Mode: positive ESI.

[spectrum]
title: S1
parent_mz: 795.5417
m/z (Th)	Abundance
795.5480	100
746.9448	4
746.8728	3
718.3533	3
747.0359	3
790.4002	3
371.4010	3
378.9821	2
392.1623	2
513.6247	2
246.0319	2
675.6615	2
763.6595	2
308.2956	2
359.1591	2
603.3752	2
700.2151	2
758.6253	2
Best ion formula, uncertain: C39H80NaO14+. Another ion of the same compound would help confirm this. Retention 5.7 min.

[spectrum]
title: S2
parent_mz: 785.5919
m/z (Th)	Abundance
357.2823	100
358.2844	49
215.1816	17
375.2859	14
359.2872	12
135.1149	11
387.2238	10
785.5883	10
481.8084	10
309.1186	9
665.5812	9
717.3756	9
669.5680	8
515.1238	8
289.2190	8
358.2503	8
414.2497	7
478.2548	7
Ion formula C48H81O8+; adduct and structure open. This scan alone may not settle the call. Retention 5.2 min.

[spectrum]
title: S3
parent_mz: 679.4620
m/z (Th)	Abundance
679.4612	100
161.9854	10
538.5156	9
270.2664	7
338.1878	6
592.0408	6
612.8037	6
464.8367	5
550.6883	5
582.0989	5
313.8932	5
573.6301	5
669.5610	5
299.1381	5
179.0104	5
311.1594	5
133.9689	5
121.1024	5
Best ion formula, uncertain: C33H68NaO12+. Another ion of the same compound would help confirm this. Retention 5.1 min.

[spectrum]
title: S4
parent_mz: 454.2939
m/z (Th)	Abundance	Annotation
313.2735	100	C19H37O3+
454.2938	51	C21H45NO7P+ (precursor)
436.2820	26	C21H43NO6P+ (H2O lost)
314.2854	17
282.2809	16	C18H36NO+
393.2482	10
437.2947	9
436.2407	7
224.9346	6
143.1156	5
83.0842	5
394.2516	5
413.0862	4
217.1013	4
227.1777	4	C17H23+
190.9496	4
340.6783	4
165.1651	4
Probably LPE 16:0, C21H44NO7P, as [M+H]+. Retention 5.9 min.

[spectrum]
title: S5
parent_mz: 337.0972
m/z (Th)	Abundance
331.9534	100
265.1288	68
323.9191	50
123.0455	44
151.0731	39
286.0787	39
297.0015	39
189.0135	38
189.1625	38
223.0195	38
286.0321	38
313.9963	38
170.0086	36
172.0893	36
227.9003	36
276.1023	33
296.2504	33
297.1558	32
Fragments with one fitting formula: 170.0086 C6H4NO5+. Formula: undetermined. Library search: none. Retention 5.1 min.

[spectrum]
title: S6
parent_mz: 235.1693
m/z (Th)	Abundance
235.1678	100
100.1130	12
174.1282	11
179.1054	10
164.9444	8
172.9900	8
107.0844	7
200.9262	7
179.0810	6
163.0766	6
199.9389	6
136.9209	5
Ion formula C15H23O2+; adduct and structure open. This scan alone may not settle the call. Retention 5.7 min.

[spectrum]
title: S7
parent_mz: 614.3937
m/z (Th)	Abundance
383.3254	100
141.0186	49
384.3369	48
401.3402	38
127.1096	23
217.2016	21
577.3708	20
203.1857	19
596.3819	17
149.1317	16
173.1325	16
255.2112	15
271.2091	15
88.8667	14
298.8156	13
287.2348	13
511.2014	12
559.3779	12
Best ion formula, uncertain: C33H57O10+. What was isolated is the M+1 isotope of that ion. Retention 4.9 min.

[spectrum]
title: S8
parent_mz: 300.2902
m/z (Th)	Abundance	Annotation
282.2783	100	C18H36NO+ (H2O lost)
284.2953	23
247.2504	16
252.2658	10
168.0743	10
79.0532	9	C6H7+
82.0640	8	C5H8N+
95.0865	8	C7H11+
172.9983	7
215.0531	7
241.9468	7
261.8994	7
283.2795	7
282.9750	7
201.0116	6
212.2492	6
227.0250	6
271.0497	6
Likely formula C18H37NO2 ([M+H]+, ion C18H38NO2+). Retention 5.6 min.

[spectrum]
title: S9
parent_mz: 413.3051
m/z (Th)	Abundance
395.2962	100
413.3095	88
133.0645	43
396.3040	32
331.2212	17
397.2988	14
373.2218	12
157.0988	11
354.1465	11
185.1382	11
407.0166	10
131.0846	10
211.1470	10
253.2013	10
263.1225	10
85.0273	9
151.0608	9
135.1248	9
Precursor loses H2O to 395.2962. Formula candidates: C27H41O3+ (45% of fragment height). Assuming C27H41O3+: main product ions: 395.2962 C27H39O2+, 211.1470 C16H19+, 133.0645 C9H9O+, 131.0846 C10H11+, 85.0273 C4H5O2+. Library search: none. Retention 5.4 min.

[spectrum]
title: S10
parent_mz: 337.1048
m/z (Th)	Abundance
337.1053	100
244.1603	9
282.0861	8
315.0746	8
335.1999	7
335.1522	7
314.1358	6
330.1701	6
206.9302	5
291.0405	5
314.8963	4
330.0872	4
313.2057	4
Best ion formula, uncertain: C20H17O5+. This scan alone may not settle the call. Retention 5.1 min.

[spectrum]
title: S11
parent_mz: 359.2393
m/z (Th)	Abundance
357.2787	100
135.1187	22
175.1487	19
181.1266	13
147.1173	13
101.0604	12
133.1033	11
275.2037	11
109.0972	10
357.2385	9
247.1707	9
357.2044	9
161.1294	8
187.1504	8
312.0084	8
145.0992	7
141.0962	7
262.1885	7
Fragments with one fitting formula: 147.1173 C11H15+, 101.0604 C5H9O2+. Formula: undetermined. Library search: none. Retention 5.2 min.

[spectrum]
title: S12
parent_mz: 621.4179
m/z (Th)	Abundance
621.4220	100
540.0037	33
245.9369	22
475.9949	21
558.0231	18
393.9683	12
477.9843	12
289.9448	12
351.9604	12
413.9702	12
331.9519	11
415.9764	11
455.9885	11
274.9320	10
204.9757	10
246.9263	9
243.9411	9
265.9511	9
Ion formula C30H62NaO11+; adduct and structure open. Another ion of the same compound would help confirm this. Much of the strong signal is not assigned to this ion. Retention 4.9 min.

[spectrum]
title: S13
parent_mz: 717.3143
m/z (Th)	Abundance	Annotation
299.1397	100	C17H19N2O3+
585.2696	18
432.2012	14
431.1823	13
300.1369	12
241.1114	11
462.9391	11
283.0887	10
715.1398	10
335.0509	9
521.9594	9
338.7907	9
372.1468	9
668.0490	8
691.0051	8
279.9088	8
337.8228	7
392.0754	7
Best ion formula, uncertain: C38H45N4O10+. Class: Tetrapyrroles and derivatives. Retention 5.0 min.
Structure candidates for C38H44N4O10 [M+H]+, most likely first: C=CC1=C(C)C(=Cc2[nH]c(Cc3[nH]c(C=C4NC(=O)C(C)=C4C=C)c(C)c3CCC(=O)O)c(CCC(=O)OC3OCC(O)C(O)C3O)c2C)NC1=O (39%); not listed (61%)

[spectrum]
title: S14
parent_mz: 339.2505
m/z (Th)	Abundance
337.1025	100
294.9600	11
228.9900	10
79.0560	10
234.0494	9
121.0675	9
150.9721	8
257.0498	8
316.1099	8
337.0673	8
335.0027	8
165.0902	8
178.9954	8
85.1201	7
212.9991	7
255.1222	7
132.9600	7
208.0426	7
Best ion formula, uncertain: C18H36NaO4+. This scan alone may not settle the call. Much of the strong signal is not assigned to this ion. Retention 5.5 min.

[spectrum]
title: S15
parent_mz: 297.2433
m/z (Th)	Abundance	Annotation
279.2318	100	C18H31O2+ (H2O lost)
261.2186	30
297.2426	21
280.2372	18
95.0889	14
133.1015	14	C10H13+
163.1473	13	C12H19+
121.1041	12
81.0663	11
123.1176	11	C9H15+
139.1145	11
111.1143	11
137.1309	11
97.1016	10	C7H13+
266.9948	9
187.1332	9	C10H19O3+
99.0790	9
109.0997	9
Likely formula C18H32O3 ([M+H]+, ion C18H33O3+). This scan alone may not settle the call. Retention 5.1 min.

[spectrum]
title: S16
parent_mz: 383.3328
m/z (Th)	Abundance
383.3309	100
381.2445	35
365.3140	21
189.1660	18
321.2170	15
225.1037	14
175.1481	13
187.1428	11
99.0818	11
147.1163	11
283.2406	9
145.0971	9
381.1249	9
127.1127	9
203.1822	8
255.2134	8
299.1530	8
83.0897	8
Ion formula C27H43O+; adduct and structure open. This scan alone may not settle the call. Retention 5.3 min.

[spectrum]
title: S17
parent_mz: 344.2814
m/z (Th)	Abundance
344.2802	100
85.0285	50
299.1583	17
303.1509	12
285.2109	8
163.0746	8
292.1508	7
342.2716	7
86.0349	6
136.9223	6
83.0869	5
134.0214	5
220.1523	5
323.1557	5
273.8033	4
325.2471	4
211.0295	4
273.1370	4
Best ion formula, uncertain: C19H38NO4+. Retention 5.0 min.

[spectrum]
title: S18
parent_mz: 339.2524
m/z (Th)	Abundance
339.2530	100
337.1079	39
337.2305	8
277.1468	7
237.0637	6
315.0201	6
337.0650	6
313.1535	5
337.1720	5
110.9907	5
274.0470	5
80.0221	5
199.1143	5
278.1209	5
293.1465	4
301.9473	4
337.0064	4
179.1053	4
Best ion formula, uncertain: C18H36NaO4+. This scan alone may not settle the call. Retention 4.9 min.

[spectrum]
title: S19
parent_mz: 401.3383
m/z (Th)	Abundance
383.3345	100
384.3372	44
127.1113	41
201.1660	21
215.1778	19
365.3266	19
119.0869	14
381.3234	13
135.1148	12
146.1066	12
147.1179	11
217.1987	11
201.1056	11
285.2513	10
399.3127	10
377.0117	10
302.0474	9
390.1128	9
Ion formula C27H45O2+; adduct and structure open. This scan alone may not settle the call. Retention 5.3 min.

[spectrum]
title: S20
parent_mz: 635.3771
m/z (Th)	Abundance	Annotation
635.3754	100	C33H56NaO10+ (precursor)
459.3441	68	C27H48NaO4+
460.3570	19
415.2166	16
217.0314	11	C6H10NaO7+
569.3431	10
256.1225	10
269.2250	10
359.9036	9
274.0849	9
478.3596	9
163.1521	9
543.1616	9
568.4881	9
147.1115	9
273.0397	9	C14H9O6+
520.2225	9
465.0195	8
Likely formula C33H56O10 ([M+Na]+, ion C33H56NaO10+). This scan alone may not settle the call. Retention 4.8 min.

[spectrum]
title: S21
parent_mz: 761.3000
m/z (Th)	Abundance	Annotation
299.1406	100	C17H19N2O3+
475.1707	73
300.1397	29
583.2443	23
759.2861	22
241.1319	19	C15H17N2O+
584.2584	13
298.1312	12
417.0070	11
622.0295	11
100.9893	11
439.3327	11
476.1656	11	C22H26N3O9+
551.8982	11
299.1940	10	C10H27N4O6+
529.0388	10
197.0965	10	C14H13O+
321.0691	10
Likely formula C39H44N4O12 ([M+H]+, ion C39H45N4O12+). This scan alone may not settle the call. Retention 4.9 min.
Structure candidates for C39H44N4O12 [M+H]+, most likely first: Bilirubin glucuronide, C=CC1=C(C)C(=Cc2[nH]c(Cc3[nH]c(C=C4NC(=O)C(C)=C4C=C)c(C)c3CCC(=O)O)c(CCC(=O)OC3OC(C(=O)O)C(O)C(O)C3O)c2C)NC1=O (16%); mono(glucosyluronic acid)bilirubin, C=CC1=C(C)C(=Cc2[nH]c(Cc3[nH]c(C=C4NC(=O)C(C)=C4C=C)c(C)c3CCC(=O)OC3OC(C(=O)O)C(O)C(O)C3O)c(CCC(=O)O)c2C)NC1=O (10%); C=CC1=C(C)C(=Cc2[nH]c(Cc3[nH]c(C=C4NC(=O)C(C)=C4C=C)c(C)c3CCC(=O)O)c(CCC(=O)OC3C(O)OC(C(=O)O)C(O)C3O)c2C)NC1=O (5%); C=CC1=C(C)C(=CC2=NC(Cc3[nH]c(C=C4NC(=O)C(C)=C4C=C)c(C)c3CCC(=O)OC3OC(C(=O)O)C(O)C(O)C3O)C(CCC(=O)O)=C2C)NC1=O (3%); C=CC1=C(C)C(=Cc2[nH]c(Cc3[nH]c(C=C4NC(=O)C(C)=C4C=C)c(C)c3CCC(=O)OC3C(O)C(O)OC(C(=O)O)C3O)c(CCC(=O)O)c2C)NC1=O (3%); not listed (63%)

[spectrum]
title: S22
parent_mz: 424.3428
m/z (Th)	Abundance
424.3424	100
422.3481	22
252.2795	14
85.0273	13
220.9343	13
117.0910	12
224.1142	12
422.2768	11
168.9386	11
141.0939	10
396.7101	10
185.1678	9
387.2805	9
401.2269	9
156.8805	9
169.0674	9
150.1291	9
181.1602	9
Ion formula C25H46NO4+; adduct and structure open. This scan alone may not settle the call. Retention 5.9 min.

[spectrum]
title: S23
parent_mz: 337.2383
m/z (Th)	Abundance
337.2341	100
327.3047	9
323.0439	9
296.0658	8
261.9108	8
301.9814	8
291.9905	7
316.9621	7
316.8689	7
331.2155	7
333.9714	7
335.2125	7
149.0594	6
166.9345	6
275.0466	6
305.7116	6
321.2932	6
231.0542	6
Best ion formula, uncertain: C20H33O4+. This scan alone may not settle the call. Retention 5.1 min.

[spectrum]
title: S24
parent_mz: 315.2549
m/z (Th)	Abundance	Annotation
279.2321	100	C18H31O2+ (2 H2O lost)
297.2410	51	C18H33O3+ (H2O lost)
149.0600	32
261.2246	29
280.2338	21
109.1015	11	C8H13+
81.0718	11
155.0979	9
179.1434	9
296.9745	8
298.2504	8
150.0668	8
259.0640	7
80.0577	6
187.1315	6	C10H19O3+
164.1544	6
167.1087	6
167.1444	6	C11H19O+
Likely formula C18H34O4 ([M+H]+, ion C18H35O4+). Retention 4.9 min.

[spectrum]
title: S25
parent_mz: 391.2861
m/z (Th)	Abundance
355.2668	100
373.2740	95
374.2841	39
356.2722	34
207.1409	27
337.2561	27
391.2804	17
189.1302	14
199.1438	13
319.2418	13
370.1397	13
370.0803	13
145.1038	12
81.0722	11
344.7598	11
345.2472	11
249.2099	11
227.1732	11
Ion formula C24H39O4+; adduct and structure open. Retention 4.9 min.

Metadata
Sample origin: Homo sapiens
Instrument: impact
Preparation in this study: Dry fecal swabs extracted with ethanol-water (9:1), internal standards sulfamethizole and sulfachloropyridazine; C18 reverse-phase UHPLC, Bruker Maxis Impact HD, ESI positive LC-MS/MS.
Clinical group: healthy
Time: day 0
Extract: ethanol-water (9:1)
Method: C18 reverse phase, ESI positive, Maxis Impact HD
Material: feces
Data set: Malawi Legume Study
